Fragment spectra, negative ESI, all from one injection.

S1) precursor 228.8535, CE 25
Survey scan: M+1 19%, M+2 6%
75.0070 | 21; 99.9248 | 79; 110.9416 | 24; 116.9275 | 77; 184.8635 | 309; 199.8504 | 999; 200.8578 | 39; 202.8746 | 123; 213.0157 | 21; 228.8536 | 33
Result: Reads as inorganic or metal-containing ion. Elutes at 34 s.

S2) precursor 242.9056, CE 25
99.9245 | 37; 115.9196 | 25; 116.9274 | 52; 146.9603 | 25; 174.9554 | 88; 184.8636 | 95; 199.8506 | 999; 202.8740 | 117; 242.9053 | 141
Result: Reads as inorganic or metal-containing ion. Elutes at 34 s.

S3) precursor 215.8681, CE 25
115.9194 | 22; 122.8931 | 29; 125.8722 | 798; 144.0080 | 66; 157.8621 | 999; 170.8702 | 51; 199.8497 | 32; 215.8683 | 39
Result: Reads as inorganic or metal-containing ion. The spectrum may be mixed. Elutes at 22 s.

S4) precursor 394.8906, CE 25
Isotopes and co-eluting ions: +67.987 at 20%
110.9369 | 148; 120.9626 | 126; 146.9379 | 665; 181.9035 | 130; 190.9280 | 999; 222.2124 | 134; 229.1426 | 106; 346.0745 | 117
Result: Reads as inorganic or metal-containing ion. Elutes at 17 s.

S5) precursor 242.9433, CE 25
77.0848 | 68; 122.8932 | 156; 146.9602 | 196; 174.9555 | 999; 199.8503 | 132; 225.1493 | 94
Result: Reads as inorganic or metal-containing ion. This scan alone may not settle the call. The spectrum may be mixed. Elutes at 21 s.

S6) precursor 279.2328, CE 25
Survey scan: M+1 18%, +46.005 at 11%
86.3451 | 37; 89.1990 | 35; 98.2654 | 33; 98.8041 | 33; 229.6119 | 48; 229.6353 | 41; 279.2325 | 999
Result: Tentative composition C18H31O2-. Another ion of the same compound would help confirm this. Elutes at 22 s.

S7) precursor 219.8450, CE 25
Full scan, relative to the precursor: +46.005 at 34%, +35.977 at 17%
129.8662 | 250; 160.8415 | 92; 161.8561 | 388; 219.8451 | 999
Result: Reads as inorganic or metal-containing ion. This scan alone may not settle the call. Elutes at 19 s.

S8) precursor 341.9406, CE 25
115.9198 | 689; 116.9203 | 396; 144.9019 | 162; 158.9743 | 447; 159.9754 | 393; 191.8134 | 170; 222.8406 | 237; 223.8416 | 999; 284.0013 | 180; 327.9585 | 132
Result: Reads as inorganic or metal-containing ion. Elutes at 33 s.

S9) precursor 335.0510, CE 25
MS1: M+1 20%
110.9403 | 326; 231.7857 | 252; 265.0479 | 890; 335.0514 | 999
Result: [M-H]- of C15H10F6O2; best candidate, uncertain: Bisphenol AF, Oc1ccc(C(c2ccc(O)cc2)(C(F)(F)F)C(F)(F)F)cc1. Likely class: Benzene and substituted derivatives. Elutes at 24 s.
Possible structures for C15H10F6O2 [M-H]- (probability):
Bisphenol AF, Oc1ccc(C(c2ccc(O)cc2)(C(F)(F)F)C(F)(F)F)cc1 (0.66)
Oc1ccccc1C(c1ccccc1O)(C(F)(F)F)C(F)(F)F (0.05)
not listed (0.29)
Peak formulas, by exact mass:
265.0479 C14H8F3O2- (loss of CHF3)
335.0514 C15H9F6O2- precursor

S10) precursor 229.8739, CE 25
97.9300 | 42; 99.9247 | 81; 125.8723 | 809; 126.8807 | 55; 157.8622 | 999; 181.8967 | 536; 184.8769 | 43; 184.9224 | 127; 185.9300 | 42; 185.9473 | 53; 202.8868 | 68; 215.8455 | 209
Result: Reads as inorganic or metal-containing ion. The spectrum may be mixed. Elutes at 22 s.

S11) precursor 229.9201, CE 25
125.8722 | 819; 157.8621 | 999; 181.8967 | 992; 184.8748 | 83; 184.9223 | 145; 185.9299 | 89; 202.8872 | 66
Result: Reads as inorganic or metal-containing ion. The spectrum may be mixed. Elutes at 19 s.

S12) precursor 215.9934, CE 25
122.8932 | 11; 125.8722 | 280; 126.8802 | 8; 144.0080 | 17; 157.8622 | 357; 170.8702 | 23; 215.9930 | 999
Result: Reads as inorganic or metal-containing ion. This scan alone may not settle the call. The spectrum may be mixed. Elutes at 19 s.

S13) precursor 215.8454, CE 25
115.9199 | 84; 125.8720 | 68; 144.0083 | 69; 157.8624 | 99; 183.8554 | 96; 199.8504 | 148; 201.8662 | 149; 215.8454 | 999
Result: Reads as inorganic or metal-containing ion. The spectrum may be mixed. Elutes at 33 s.

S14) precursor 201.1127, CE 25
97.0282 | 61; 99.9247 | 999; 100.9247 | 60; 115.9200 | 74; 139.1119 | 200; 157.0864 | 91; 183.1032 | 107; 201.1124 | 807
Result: Composition C10H17O4-; not identified further. This scan alone may not settle the call. The spectrum may be mixed. Elutes at 23 s.

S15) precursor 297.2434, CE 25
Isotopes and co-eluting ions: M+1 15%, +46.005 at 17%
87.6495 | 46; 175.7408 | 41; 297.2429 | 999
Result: Tentative composition C18H33O3-. This scan alone may not settle the call. Elutes at 22 s.

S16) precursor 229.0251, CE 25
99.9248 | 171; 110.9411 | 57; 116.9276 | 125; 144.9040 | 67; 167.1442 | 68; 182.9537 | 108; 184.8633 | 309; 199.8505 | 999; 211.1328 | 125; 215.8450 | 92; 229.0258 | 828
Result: Reads as inorganic or metal-containing ion. The spectrum may be mixed. Elutes at 25 s.

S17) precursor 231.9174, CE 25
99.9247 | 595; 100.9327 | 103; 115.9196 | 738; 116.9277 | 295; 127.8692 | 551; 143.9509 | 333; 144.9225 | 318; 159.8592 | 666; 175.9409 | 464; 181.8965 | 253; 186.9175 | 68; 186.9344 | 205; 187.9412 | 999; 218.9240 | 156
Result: Reads as inorganic or metal-containing ion. The spectrum may be mixed. Elutes at 20 s.

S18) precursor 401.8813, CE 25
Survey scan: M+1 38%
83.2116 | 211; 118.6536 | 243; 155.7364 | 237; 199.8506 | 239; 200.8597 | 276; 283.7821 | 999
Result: Reads as inorganic or metal-containing ion. Elutes at 28 s.

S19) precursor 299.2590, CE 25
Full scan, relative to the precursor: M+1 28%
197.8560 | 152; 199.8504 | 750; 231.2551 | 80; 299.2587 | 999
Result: Tentative composition C18H35O3-. Elutes at 30 s.

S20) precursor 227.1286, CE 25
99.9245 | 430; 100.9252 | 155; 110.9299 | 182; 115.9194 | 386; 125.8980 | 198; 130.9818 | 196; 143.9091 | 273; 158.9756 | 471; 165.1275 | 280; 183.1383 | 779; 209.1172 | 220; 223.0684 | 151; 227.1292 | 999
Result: Tentative composition C12H19O4-. The call may need more than this one scan. The spectrum may be mixed. Elutes at 23 s.

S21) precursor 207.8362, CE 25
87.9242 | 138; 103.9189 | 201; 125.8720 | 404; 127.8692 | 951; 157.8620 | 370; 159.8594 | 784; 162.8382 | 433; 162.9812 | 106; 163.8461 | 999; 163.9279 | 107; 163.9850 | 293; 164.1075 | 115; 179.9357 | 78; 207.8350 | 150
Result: Reads as inorganic or metal-containing ion. The spectrum may be mixed. Elutes at 20 s.

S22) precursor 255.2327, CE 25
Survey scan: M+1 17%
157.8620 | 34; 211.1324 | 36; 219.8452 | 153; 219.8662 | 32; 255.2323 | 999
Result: Tentative composition C16H31O2-. Elutes at 20 s.

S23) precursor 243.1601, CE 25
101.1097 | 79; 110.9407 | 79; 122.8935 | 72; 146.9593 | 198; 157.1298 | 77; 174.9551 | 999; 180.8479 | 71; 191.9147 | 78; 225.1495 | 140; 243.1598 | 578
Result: Tentative composition C13H23O4-. The spectrum may be mixed. Elutes at 17 s.

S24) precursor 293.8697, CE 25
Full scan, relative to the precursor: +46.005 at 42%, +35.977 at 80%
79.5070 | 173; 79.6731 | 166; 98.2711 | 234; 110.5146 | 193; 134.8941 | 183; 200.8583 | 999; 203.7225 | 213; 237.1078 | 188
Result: Reads as inorganic or metal-containing ion. Elutes at 30 s.

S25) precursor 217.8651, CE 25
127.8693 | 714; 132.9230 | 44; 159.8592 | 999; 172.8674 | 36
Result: Reads as inorganic or metal-containing ion. Elutes at 23 s.

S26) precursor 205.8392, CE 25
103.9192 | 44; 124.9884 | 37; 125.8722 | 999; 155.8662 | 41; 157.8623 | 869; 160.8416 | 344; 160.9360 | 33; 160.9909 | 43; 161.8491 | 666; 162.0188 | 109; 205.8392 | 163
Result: Reads as inorganic or metal-containing ion. Elutes at 21 s.

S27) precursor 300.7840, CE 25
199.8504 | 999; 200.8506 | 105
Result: Reads as inorganic or metal-containing ion. Elutes at 31 s.

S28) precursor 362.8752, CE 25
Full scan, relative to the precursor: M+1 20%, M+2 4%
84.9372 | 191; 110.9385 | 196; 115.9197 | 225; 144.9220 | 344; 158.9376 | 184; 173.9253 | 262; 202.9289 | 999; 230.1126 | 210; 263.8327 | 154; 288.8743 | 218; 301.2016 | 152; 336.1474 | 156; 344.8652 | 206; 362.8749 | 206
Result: Reads as inorganic or metal-containing ion. Elutes at 25 s.

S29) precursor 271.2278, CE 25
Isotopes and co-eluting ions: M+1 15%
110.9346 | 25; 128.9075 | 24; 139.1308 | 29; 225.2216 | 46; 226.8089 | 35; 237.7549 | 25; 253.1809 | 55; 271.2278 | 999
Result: Tentative composition C16H31O3-. Elutes at 19 s.

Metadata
Organism: Mus musculus
Instrument: Thermo Q Exactive Plus Orbitrap
Study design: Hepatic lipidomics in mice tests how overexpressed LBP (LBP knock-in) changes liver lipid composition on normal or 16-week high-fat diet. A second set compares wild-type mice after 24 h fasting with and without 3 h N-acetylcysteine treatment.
Sample: method: negative mode, reversed phase C18; treatment: 24 h fasting, no NAC; genotype: wild type; material: liver; chromatography: Reversed phase; ACQUITY UPLC CSH C18 (100 x 2.1mm,1.7um)
Data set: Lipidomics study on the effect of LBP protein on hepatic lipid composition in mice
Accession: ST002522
